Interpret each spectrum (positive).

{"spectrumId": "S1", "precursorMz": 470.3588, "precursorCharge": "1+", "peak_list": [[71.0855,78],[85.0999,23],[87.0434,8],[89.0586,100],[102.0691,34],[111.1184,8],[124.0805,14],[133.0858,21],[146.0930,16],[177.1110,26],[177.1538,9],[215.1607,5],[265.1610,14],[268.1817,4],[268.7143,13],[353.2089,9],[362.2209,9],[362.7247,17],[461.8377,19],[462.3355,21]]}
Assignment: Low-mass fragments fit 89.0586 C4H9O2+, 87.0434 C4H7O2+, 71.0855 C5H11+. Commonly read as 89.0586 (polyethylene glycol unit), though other structures fit. No confident formula. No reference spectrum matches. Observed at 3.2 min.

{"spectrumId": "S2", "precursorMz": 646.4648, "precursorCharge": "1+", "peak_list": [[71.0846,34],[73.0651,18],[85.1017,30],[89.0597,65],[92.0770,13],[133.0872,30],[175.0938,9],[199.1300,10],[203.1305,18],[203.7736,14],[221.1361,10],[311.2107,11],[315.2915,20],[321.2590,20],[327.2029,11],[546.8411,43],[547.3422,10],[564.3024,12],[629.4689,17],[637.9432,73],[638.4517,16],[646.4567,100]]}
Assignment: Low-mass fragments fit 89.0597 C4H9O2+, 85.1017 C6H13+, 73.0651 C4H9O+, 71.0846 C5H11+. Commonly read as 89.0597 (polyethylene glycol unit), though other structures fit. No confident formula. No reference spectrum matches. Observed at 3.2 min.

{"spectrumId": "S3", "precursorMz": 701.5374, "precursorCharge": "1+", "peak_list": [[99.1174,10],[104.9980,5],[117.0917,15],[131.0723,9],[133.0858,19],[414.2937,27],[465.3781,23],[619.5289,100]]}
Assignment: Low-mass fragments fit 117.0917 C6H13O2+, 99.1174 C7H15+. No confident formula. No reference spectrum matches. Observed at 7.1 min.

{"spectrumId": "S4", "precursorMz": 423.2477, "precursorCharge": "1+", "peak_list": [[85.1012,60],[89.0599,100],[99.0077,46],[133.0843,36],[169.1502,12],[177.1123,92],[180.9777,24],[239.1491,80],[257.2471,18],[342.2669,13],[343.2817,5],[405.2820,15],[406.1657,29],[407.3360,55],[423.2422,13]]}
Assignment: Low-mass fragments fit 99.0077 C4H3O3+, 89.0599 C4H9O2+, 85.1012 C6H13+. Commonly read as 89.0599 (polyethylene glycol unit), though other structures fit. No confident formula. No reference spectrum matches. Observed at 3.0 min.

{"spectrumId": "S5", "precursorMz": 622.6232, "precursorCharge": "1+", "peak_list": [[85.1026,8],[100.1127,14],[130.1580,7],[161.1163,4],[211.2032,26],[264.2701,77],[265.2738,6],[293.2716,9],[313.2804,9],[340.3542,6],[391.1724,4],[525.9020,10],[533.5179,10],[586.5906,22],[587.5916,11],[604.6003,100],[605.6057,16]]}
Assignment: Low-mass fragments fit 130.1580 C8H20N+, 100.1127 C6H14N+. No confident formula. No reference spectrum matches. Observed at 7.2 min.

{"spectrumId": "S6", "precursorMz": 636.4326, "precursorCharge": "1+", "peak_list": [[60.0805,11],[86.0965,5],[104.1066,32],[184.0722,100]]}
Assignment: Likely the lipid PC 24:1;O (C32H62NO9P, [M+H]+). Estimated probability 0.87. Observed at 3.8 min.
Fragment ions: 60.0805 C3H10N+; 86.0965 C5H12N+; 104.1066 C5H14NO+; 184.0722 C5H15NO4P+

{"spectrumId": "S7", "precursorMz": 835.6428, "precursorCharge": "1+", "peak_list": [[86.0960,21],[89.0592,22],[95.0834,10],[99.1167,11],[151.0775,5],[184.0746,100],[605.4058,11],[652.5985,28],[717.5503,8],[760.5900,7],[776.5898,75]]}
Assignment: Low-mass fragments fit 99.1167 C7H15+, 89.0592 C4H9O2+, 86.0960 C5H12N+. Commonly read as 89.0592 (polyethylene glycol unit), though other structures fit. No confident formula. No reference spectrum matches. Observed at 6.9 min.

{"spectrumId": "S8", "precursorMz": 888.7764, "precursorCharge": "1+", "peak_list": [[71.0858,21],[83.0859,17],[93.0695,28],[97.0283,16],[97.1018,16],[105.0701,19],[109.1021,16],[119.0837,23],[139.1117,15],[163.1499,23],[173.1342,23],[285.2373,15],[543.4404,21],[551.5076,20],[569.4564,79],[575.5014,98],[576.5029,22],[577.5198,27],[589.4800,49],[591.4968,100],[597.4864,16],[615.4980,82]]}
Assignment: Low-mass fragments fit 109.1021 C8H13+, 105.0701 C8H9+, 97.1018 C7H13+, 93.0695 C7H9+, 83.0859 C6H11+, 71.0858 C5H11+. No confident formula. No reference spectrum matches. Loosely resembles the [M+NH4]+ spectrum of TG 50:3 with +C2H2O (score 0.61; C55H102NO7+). Observed at 7.4 min.

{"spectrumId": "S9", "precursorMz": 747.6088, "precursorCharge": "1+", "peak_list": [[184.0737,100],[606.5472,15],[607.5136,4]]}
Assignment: Ion C41H84N2O7P+, likely [M+H]+ of C41H83N2O7P; structure open. Estimated probability 0.85. Observed at 6.6 min.
Fragment ions: 184.0737 C5H15NO4P+; 606.5472 C38H72NO4+; 607.5136 C33H72N2O5P+

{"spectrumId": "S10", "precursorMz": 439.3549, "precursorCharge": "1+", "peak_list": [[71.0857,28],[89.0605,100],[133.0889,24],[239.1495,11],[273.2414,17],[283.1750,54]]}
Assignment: Low-mass fragments fit 89.0605 C4H9O2+, 71.0857 C5H11+. Commonly read as 89.0605 (polyethylene glycol unit), though other structures fit. No confident formula. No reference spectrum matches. Observed at 7.6 min.

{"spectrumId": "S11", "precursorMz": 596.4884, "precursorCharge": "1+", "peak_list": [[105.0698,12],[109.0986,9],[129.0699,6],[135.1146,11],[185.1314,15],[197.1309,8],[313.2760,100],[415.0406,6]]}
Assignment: Low-mass fragments fit 129.0699 C10H9+, 105.0698 C8H9+. No confident formula. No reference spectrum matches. Observed at 5.3 min.

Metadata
Instrument: 6560 Q-TOF LC/MS
Study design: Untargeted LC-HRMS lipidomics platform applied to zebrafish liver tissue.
Run type: pooled QC
Dataset: Lipidomics of zebrafish liver tissues
